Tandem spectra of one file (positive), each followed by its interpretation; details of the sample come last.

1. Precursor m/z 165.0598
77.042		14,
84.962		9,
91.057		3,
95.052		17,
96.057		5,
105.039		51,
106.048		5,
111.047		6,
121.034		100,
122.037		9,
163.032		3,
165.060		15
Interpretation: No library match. No formula scored well. Precursor loses C2H4O2 to 105.039. Low-mass fragments fit 106.048 C3H8NO3+. tR 310 s.

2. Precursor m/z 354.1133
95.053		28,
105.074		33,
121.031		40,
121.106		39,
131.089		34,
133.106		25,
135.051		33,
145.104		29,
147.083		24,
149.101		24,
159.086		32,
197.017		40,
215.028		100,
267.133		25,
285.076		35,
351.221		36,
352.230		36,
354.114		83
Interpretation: Likely metal adduct ion. This scan alone may not settle the call. Estimated probability 0.68. tR 310 s.

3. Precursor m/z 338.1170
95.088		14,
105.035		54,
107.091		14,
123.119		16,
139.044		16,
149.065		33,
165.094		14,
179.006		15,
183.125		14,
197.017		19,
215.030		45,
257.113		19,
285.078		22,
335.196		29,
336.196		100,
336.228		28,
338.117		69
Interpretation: Best ion formula, uncertain: C16H15F2N5Na+. This scan alone may not settle the call. tR 316 s.

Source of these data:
Organism: Homo sapiens
Mass spectrometer: maXis
Study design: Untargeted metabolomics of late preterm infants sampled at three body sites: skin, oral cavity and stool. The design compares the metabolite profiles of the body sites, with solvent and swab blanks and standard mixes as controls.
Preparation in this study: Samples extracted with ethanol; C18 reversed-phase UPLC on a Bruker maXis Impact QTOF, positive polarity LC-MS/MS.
Clinical group: healthy late preterm infant
Material: oral cavity swab
Method: C18 RP-UPLC maXis Impact positive mode
Accession: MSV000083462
